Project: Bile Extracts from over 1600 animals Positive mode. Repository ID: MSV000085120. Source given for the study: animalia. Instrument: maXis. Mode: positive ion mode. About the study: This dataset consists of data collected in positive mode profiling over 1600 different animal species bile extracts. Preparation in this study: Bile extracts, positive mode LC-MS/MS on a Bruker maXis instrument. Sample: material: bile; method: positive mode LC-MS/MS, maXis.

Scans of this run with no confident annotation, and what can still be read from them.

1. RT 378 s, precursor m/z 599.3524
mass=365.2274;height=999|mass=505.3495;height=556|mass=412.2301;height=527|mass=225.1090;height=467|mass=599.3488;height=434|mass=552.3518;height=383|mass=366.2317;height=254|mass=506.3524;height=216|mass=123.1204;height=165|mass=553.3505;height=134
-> Best ion formula, uncertain: C33H52NaO8+. This scan alone may not settle the call.

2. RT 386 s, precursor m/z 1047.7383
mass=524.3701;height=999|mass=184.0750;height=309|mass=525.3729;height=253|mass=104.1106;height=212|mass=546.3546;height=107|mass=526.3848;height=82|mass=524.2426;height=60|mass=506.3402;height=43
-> Ion formula C52H109N2O14P2+; adduct and structure open. Some main peaks are unassigned, so the spectrum may be mixed.

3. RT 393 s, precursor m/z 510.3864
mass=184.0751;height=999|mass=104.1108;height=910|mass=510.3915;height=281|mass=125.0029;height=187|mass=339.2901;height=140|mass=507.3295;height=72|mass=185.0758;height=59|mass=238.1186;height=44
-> Ion formula C26H57NO6P+; adduct and structure open. This scan alone may not settle the call.

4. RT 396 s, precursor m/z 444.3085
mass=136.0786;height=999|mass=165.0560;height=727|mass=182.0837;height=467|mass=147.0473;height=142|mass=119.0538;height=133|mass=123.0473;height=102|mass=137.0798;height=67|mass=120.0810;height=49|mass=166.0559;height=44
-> Ion formula C27H42NO4+; adduct and structure open. This scan alone may not settle the call. Some main peaks are unassigned, so the spectrum may be mixed.

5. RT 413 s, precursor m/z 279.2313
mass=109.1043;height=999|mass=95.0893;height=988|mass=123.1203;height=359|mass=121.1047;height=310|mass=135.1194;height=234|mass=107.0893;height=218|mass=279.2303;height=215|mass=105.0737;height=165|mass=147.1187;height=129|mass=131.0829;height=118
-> Ion formula C18H31O2+; adduct and structure open. This scan alone may not settle the call. Some main peaks are unassigned, so the spectrum may be mixed.

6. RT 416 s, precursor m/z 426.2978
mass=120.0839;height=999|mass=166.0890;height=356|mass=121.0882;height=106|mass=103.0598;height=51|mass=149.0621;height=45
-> Ion formula C27H40NO3+; adduct and structure open. This scan alone may not settle the call. Some main peaks are unassigned, so the spectrum may be mixed.

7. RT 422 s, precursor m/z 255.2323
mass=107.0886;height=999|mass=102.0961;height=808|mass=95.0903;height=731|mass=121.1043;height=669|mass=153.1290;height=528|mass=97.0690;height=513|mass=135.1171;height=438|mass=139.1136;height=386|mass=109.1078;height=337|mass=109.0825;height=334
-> Best ion formula, uncertain: C16H31O2+. Some main peaks are unassigned, so the spectrum may be mixed.

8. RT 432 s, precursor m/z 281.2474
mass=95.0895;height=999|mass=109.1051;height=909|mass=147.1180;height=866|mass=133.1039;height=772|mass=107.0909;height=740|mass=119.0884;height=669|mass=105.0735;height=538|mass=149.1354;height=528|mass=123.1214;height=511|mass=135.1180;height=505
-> Ion formula C18H33O2+; adduct and structure open. This scan alone may not settle the call. Some main peaks are unassigned, so the spectrum may be mixed.

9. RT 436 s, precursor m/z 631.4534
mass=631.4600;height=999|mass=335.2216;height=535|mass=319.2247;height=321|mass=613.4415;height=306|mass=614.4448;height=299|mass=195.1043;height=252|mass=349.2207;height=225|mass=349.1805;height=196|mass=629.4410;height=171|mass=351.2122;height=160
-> Precursor loses H2O to 613.4415.

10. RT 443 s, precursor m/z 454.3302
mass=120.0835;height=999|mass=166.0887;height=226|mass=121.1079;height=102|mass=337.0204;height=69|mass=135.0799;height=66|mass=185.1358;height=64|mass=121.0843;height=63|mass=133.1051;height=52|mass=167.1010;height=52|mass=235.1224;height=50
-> Ion formula C29H44NO3+; adduct and structure open. Some main peaks are unassigned, so the spectrum may be mixed.

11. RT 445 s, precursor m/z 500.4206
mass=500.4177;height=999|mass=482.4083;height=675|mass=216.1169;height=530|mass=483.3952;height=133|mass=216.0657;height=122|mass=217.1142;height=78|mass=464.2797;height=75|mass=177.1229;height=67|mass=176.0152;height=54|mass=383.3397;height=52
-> Precursor loses NH3 to 483.3952, H2O to 482.4083.

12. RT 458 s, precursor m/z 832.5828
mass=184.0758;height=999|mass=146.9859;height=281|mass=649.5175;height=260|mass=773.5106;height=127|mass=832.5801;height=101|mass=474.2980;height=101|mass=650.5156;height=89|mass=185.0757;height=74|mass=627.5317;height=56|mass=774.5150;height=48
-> Best ion formula, uncertain: C46H84NNaO8P+. Likely class: Glycerophospholipids. Confidence 0.61.
Assigned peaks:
184.0758 C12H10NO+
773.5106 C43H75NaO8P+ (loss of C3H9N)

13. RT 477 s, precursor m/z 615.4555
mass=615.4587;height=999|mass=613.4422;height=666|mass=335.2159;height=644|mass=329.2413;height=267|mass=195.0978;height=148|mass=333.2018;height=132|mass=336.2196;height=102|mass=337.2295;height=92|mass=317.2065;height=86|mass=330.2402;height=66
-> Best ion formula, uncertain: C36H64NaO6+.

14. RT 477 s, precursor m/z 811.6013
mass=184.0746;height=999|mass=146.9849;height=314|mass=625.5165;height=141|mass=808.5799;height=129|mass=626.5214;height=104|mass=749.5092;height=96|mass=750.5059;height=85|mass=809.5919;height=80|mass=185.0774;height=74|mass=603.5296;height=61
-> Likely the lipid PC 38:4 (C46H84NO8P, [M+H]+). The selected precursor is its M+1 isotope peak. Confidence 0.88.

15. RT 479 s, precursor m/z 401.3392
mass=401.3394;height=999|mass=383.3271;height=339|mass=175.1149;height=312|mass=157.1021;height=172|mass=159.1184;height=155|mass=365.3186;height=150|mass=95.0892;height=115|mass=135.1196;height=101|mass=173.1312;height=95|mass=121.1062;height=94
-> Ion formula C27H45O2+; adduct and structure open. This scan alone may not settle the call.
